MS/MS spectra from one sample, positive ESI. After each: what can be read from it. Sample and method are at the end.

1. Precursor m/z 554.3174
83.0497(3); 87.0446(4) = C4H7O2+; 89.0602(4) = C4H9O2+; 97.1016(4)
99.0445(5) = C5H7O2+; 111.0444(6) = C6H7O2+; 125.0962(5) = C8H13O+; 155.0702(3)
197.1175(3); 215.1278(100) = C11H19O4+; 259.1538(12) = C13H23O5+; 303.1803(11) = C15H27O6+
431.2262(2); 519.2800(21) = C25H43O11+ (H2O + NH3 lost)
Which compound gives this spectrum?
C25H48NO12+; most likely C25H44O12 as [M+NH4]+. No structure assigned. Class: Carboxylic acids and derivatives. Estimated probability 0.87. RT 6.5 min.

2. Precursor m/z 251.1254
85.0654(6) = C5H9O+ (C7H11NaO3 lost); 93.0704(9) = C7H9+ (C5H11NaO4 lost); 99.0446(6) = C5H7O2+ (C7H13NaO2 lost); 105.0703(5) = C8H9+ (C4H11NaO4 lost)
111.0809(6) = C7H11O+ (C5H9NaO3 lost); 123.0807(10) = C8H11O+ (C4H9NaO3 lost); 125.0964(7) = C8H13O+ (C4H7NaO3 lost); 133.1014(8) = C10H13+ (C2H7NaO4 lost)
151.1122(5) = C10H15O+ (C2H5NaO3 lost); 169.1224(16) = C10H17O2+ (C2H3NaO2 lost); 175.1120(7) = C12H15O+ (H5NaO3 lost); 233.1175(5)
233.1536(9); 251.1255(100) = precursor
Which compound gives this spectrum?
C12H20NaO4+; most likely C12H20O4 as [M+Na]+. No structure assigned. Estimated probability 0.83. RT 6.5 min.

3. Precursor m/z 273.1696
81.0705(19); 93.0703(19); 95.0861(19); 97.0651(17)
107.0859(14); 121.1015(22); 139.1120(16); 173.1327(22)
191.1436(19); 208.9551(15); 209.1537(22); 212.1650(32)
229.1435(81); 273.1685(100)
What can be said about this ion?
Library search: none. No formula scored well. Precursor loses CH2O2 + H2O to 209.1537. Low-mass fragments fit 139.1120 C9H15O+, 121.1015 C9H13+, 107.0859 C8H11+, 97.0651 C6H9O+, 95.0861 C7H11+, 93.0703 C7H9+, 81.0705 C6H9+. RT 6.6 min.

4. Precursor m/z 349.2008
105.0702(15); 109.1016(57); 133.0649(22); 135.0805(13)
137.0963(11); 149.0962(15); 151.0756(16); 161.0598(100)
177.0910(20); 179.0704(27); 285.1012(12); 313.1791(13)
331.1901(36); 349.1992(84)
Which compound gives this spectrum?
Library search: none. No formula scored well. Precursor loses H2O to 331.1901. Low-mass fragments fit 151.0756 C9H11O2+, 149.0962 C10H13O+, 137.0963 C9H13O+, 135.0805 C9H11O+, 109.1016 C8H13+, 105.0702 C8H9+. RT 6.6 min.

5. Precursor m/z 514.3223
89.0603(16) = C4H9O2+; 97.1016(4) = C7H13+; 99.0445(2); 103.0757(2)
115.0758(2); 125.0963(5) = C8H13O+; 133.0862(11) = C6H13O3+; 177.1122(3)
215.1279(100) = C11H19O4+; 259.1534(14); 303.1801(12); 347.2056(6)
391.2321(3); 479.2855(10) = C23H43O10+ (H2O + NH3 lost)
Annotation?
C23H48NO11+; most likely C23H44O11 as [M+NH4]+. No structure assigned. Estimated probability 0.87. RT 6.7 min.
Chance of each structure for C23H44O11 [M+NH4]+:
  O=C(O)CCCCCCCC(=O)OCCOCCOCCOCCOCCOCCOCCO (in silico): 0.15
  O=C(CCCCCCCC(=O)OCCOCCOCCOCCO)OCCOCCOCCO (in silico): 0.07
  something else: 0.78

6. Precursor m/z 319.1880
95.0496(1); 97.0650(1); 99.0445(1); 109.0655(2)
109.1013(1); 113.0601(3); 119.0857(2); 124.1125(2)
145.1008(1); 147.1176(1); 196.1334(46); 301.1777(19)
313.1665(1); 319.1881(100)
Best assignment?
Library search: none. No formula scored well. Precursor loses H2O to 301.1777. Low-mass fragments fit 113.0601 C6H9O2+, 109.0655 C7H9O+. RT 6.7 min.

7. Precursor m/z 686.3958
87.0447(7) = C4H7O2+; 89.0603(11) = C4H9O2+; 97.1016(4); 99.0445(9) = C5H7O2+
111.0445(5) = C6H7O2+; 125.0964(5) = C8H13O+; 133.0862(7) = C6H13O3+; 155.0704(5) = C8H11O3+
197.1178(3); 215.1279(100) = C11H19O4+; 259.1538(13) = C13H23O5+; 303.1804(10) = C15H27O6+
347.2076(4); 651.3583(9) = C31H55O14+ (H2O + NH3 lost)
Which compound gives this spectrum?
C31H60NO15+; most likely C31H56O15 as [M+NH4]+. No structure assigned. Estimated probability 0.81. RT 6.8 min.

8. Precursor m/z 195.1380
89.0604(13); 93.0703(11) = C7H9+ (C5H10O2 lost); 107.0860(14) = C8H11+ (C4H8O2 lost); 109.1016(11) = C8H13+ (C4H6O2 lost)
111.0808(11) = C7H11O+ (C5H8O lost); 119.0858(14) = C9H11+ (C3H8O2 lost); 121.1014(53) = C9H13+ (C3H6O2 lost); 135.1169(17) = C10H15+ (C2H4O2 lost)
136.0475(20); 137.0962(73) = C9H13O+ (C3H6O lost); 138.0663(100); 149.1327(22) = C11H17+ (CH2O2 lost)
177.1275(27) = C12H17O+ (H2O lost); 195.1382(34) = precursor
What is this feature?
C12H19O2+; most likely C12H18O2 as [M+H]+. No structure assigned. Estimated probability 0.86. RT 6.8 min.

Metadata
Source: Pseudo-nitzschia delicatissima
MS platform: Q Exactive
Material: cell extract
Method: Q Exactive, positive mode, top5 DDA
Extract: 20% methanol
Study: Pseudonitzschia Cell Extracts 191228
MassIVE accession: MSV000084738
